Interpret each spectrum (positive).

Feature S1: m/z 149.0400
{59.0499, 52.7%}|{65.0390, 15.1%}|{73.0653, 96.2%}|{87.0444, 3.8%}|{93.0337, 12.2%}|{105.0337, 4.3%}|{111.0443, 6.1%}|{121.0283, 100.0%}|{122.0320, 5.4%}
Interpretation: Low-mass fragments fit 73.0653 C4H9O+, 59.0499 C3H7O+. Elutes at 10.6 min.

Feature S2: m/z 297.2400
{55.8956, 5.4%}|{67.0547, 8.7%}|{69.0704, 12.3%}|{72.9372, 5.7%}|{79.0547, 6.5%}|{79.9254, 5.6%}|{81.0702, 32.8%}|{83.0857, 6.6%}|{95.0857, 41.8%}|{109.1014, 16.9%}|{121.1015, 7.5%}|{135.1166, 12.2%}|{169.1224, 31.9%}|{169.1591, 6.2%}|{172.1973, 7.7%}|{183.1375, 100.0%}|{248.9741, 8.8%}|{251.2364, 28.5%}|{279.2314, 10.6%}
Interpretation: Losses from the precursor: H2O to 279.2314, CH2O2 to 251.2364. Tentative composition C18H33O3+. A better scan would help confirm this. Confidence 0.79. Elutes at 10.6 min.

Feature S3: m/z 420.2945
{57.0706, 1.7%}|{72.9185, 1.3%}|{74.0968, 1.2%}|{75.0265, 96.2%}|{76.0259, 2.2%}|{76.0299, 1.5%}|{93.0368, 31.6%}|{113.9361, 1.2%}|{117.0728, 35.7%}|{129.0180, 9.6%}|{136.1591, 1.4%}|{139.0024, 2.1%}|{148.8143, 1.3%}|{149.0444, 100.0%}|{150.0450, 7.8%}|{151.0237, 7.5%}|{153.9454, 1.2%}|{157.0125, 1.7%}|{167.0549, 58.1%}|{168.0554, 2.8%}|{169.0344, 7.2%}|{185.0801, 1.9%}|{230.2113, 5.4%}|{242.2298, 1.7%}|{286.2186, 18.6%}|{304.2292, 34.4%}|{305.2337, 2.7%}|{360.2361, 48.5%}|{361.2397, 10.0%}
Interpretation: Formula candidates: C22H46NO2S2+ 0.68. The first would be C22H45NO2S2 as [M+H]+. Elutes at 10.7 min.

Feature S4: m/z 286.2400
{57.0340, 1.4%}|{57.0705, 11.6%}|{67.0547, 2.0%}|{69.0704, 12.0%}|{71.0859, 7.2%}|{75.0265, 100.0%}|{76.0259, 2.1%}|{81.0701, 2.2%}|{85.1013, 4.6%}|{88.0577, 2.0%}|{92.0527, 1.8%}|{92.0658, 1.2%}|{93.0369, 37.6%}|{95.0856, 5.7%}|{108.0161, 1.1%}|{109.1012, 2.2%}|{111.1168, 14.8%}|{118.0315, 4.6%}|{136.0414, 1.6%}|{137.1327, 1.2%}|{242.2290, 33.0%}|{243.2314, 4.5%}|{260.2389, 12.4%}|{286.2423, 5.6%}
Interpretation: Low-mass fragments fit 71.0859 C5H11+, 69.0704 C5H9+, 57.0705 C4H9+. Elutes at 10.7 min.

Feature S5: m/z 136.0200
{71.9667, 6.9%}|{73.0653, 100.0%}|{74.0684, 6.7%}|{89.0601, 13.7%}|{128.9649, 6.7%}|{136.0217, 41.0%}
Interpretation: Unknown. Elutes at 10.8 min.

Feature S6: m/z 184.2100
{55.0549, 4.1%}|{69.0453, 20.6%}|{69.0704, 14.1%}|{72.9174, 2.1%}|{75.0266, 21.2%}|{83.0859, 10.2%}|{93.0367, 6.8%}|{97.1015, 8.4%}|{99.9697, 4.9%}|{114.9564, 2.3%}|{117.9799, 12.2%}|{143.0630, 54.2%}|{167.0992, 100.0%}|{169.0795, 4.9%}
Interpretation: Unassigned. Elutes at 10.9 min.

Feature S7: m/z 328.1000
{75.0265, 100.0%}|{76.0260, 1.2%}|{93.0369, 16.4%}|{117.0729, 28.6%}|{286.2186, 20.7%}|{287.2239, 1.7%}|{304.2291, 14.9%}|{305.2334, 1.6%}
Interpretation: Formula candidates: C18H18NO3S+ 0.43. Elutes at 10.9 min.

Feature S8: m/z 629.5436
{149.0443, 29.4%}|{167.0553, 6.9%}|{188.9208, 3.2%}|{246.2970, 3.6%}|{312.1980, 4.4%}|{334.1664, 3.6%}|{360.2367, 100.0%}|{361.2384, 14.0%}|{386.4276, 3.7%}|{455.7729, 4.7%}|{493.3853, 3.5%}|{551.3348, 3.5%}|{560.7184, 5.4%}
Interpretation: Formula candidates: C36H73N2O6+ 0.33. Elutes at 11.0 min.

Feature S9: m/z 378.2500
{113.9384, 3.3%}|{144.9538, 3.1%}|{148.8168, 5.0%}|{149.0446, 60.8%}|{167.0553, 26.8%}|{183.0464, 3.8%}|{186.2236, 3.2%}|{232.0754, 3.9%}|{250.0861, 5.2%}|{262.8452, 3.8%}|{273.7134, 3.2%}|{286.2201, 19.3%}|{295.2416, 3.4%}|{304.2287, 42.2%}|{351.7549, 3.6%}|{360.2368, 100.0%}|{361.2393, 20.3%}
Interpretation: No annotation. Elutes at 11.2 min.

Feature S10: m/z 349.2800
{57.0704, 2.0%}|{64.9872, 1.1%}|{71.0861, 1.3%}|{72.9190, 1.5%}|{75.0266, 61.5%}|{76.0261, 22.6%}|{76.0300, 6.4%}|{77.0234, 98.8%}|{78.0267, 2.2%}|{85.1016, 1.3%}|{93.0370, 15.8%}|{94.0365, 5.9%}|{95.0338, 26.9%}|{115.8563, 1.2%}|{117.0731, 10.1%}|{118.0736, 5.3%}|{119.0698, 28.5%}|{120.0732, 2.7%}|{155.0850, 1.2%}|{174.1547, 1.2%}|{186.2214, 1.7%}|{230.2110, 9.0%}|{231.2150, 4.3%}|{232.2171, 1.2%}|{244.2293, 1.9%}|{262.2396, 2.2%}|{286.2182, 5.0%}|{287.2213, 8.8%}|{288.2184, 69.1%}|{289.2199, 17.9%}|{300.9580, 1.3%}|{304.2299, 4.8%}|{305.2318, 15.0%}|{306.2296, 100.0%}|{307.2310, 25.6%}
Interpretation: Low-mass fragments fit 119.0698 C5H11O3+, 77.0234 C2H5O3+. Elutes at 11.3 min.

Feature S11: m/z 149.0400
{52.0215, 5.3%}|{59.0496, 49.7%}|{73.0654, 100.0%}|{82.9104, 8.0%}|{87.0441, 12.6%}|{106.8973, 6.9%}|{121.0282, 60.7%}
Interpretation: Low-mass fragments fit 73.0654 C4H9O+, 59.0496 C3H7O+. Elutes at 11.3 min.

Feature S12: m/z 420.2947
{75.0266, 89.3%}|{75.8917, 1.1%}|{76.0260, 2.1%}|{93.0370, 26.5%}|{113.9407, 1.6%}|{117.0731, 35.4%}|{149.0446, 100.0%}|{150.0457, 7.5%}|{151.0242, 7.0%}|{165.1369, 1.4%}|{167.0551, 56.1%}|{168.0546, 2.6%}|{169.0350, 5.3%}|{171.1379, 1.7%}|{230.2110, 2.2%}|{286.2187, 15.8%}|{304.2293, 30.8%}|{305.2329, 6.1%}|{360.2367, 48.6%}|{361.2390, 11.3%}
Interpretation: Formula candidates: C22H46NO2S2+ 0.65. The first would be C22H45NO2S2 as [M+H]+. Elutes at 11.4 min.

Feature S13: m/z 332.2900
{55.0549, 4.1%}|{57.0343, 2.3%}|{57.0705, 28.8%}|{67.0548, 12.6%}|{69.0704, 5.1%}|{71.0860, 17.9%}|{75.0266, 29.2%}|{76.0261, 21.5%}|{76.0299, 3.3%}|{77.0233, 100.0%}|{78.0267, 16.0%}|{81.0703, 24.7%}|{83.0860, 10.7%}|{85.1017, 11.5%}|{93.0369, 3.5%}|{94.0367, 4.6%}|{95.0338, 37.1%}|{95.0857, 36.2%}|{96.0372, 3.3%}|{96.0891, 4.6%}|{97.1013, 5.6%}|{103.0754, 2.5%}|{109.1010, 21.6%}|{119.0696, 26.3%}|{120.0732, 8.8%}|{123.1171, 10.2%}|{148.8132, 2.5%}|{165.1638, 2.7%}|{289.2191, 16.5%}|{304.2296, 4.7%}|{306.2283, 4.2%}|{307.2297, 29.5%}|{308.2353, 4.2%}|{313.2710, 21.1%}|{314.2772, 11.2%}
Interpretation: Low-mass fragments fit 95.0857 C7H11+, 77.0233 C2H5O3+, 57.0705 C4H9+. Elutes at 11.4 min.

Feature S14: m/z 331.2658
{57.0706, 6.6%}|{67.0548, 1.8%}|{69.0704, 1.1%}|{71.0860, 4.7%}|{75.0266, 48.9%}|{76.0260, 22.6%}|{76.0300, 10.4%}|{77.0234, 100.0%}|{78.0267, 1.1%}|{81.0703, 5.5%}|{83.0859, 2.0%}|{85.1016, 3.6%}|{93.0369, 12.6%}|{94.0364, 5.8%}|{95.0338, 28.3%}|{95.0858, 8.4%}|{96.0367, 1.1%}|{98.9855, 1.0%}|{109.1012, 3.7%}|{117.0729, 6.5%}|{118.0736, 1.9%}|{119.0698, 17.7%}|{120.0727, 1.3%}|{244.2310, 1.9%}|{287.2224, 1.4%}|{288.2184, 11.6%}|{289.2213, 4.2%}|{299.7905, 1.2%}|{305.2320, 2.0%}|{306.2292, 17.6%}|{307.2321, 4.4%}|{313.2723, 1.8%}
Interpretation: Low-mass fragments fit 119.0698 C5H11O3+, 95.0858 C7H11+, 77.0234 C2H5O3+. Elutes at 11.4 min.

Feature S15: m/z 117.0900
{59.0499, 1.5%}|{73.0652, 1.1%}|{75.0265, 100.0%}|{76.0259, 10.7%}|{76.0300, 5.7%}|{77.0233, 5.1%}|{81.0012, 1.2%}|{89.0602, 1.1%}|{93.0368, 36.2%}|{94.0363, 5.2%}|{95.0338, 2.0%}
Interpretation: Tentative composition C6H13O2+. A better scan would help confirm this. Much of the strong signal is not assigned to this ion. Elutes at 11.4 min.

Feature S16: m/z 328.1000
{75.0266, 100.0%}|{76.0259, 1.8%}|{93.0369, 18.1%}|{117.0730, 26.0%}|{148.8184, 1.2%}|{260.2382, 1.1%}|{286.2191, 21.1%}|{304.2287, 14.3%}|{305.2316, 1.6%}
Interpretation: Formula candidates: C18H18NO3S+ 0.49. Elutes at 11.4 min.

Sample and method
The study covers: Bacteria, Fungi
Acquired on: Q Exactive Plus
Preparation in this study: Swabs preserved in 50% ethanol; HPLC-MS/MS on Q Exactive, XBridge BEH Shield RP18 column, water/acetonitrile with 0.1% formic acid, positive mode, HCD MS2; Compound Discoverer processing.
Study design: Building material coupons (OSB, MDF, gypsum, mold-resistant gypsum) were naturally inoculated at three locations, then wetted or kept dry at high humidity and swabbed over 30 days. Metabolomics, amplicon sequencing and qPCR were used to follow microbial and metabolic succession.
Material: building material coupon swab
Setting: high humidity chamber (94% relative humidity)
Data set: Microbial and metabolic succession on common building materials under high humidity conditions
